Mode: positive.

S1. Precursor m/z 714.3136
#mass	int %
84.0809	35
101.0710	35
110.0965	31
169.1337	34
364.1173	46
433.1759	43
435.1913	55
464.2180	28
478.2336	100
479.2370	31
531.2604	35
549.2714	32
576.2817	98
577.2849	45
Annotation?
Small ions: 169.1337 C9H17N2O+, 110.0965 C7H12N+, 101.0710 C4H9N2O+, 84.0809 C5H10N+. Possible markers: 84.0809 (lysine or pipecolate immonium). tR 156 s.

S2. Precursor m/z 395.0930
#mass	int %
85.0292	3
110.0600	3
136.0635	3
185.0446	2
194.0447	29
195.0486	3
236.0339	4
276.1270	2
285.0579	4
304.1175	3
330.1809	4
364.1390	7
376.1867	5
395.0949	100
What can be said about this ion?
Ion formula probably C16H20NaO10+. This scan alone may not settle the call. tR 159 s.

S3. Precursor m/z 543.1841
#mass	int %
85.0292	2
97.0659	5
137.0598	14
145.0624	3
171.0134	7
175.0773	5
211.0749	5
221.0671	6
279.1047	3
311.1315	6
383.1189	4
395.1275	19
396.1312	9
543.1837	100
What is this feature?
Small ions: 85.0292 C4H5O2+. tR 158 s.

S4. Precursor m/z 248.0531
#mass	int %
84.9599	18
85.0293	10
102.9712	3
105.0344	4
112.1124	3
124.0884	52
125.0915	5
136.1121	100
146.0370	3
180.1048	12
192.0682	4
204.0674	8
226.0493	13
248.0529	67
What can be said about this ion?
The ion is C10H11NNaO5+. This ion alone may not settle the call. Some main peaks are unassigned, so the spectrum may be mixed. tR 158 s.

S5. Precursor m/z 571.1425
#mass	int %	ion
271.0421	10	C9H12NaO8+
324.0233	10	C15H9NaO7+•
325.0317	20	C15H10NaO7+
467.0947	7
479.0942	11	C23H20NaO10+ (C3H8O3 lost)
493.1099	11	C24H22NaO10+ (C2H6O3 lost)
497.1053	10
517.1101	19
529.0950	14	C23H22NaO13+ (C3H6 lost)
535.1210	30
536.1249	11
553.1311	98	C26H26NaO12+ (H2O lost)
554.1349	34
571.1420	100	C26H28NaO13+ precursor
Annotation?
Tentatively Chrysin 6-C-glucoside 8-C-arabinoside, O=c1cc(-c2ccccc2)oc2c(C3OCC(O)C(O)C3O)c(O)c(C3OC(CO)C(O)C(O)C3O)c(O)c12 or a related isomer (C26H28O13, [M+Na]+). Class: Flavonoids. tR 159 s.

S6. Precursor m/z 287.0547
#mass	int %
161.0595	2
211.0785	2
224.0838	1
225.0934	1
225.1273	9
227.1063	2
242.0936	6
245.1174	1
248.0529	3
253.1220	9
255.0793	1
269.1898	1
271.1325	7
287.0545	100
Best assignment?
The ion is C15H11O6+. This scan alone may not settle the call. tR 158 s.

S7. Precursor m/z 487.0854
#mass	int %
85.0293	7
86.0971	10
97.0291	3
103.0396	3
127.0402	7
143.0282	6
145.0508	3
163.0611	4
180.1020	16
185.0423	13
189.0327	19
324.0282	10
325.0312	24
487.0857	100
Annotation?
Precursor loses C6H10O5 to 325.0312. Small ions: 103.0396 C4H7O3+, 97.0291 C5H5O2+, 86.0971 C5H12N+. Possible markers: 86.0971 (leucine or isoleucine immonium). tR 159 s.

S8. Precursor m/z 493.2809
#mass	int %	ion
98.0965	10	C6H12N+
100.0756	8	C5H10NO+
112.1121	8	C7H14N+
119.0492	10	C8H7O+
129.1387	8	C7H17N2+
133.1014	7	C10H13+
155.1180	22	C8H15N2O+
214.1915	8	C11H24N3O+
229.2021	9	C11H25N4O+
251.0699	15	C16H11O3+
265.0857	33	C17H13O3+
266.0887	7
464.2535	7	C27H34N3O4+ (CH3N lost)
493.2809	100	C28H37N4O4+ precursor
Identity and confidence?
Tentatively O=C1C2c3cc(ccc3OC2c2ccc(O)cc2)C2CC(O)=NCCCN1CCCCNCCCN2 or a related isomer (C28H36N4O4, [M+H]+). Class: 2-arylbenzofuran flavonoids. tR 157 s.
Possible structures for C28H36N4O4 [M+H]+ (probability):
  O=C1C2c3cc(ccc3OC2c2ccc(O)cc2)C2CC(O)=NCCCN1CCCCNCCCN2 0.37
  O=C1CC2NCCCCNCCCN(CCCN1)C(=O)C1c3cc2ccc3OC1c1ccc(O)cc1 0.08
  O=C1CC2NCCCNCCCCN(CCCN1)C(=O)C=Cc1ccc(O)c(c1)Oc1ccc2cc1 0.08
  O=C1CC2NCCCNCCCCN(CCCN1)C(=O)C1c3c(cccc32)OC1c1ccc(O)cc1 0.06
  none of these 0.41

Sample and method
Organism: Zea mays with Bacillus subtilis
MS platform: Q-Exactive
Preparation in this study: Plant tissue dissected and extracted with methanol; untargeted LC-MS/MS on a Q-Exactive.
Material: corn plant tissue
Extract: methanol
Treatment: Bacillus subtilis inoculation
Study: Corn-Bacillus Interaction V
MassIVE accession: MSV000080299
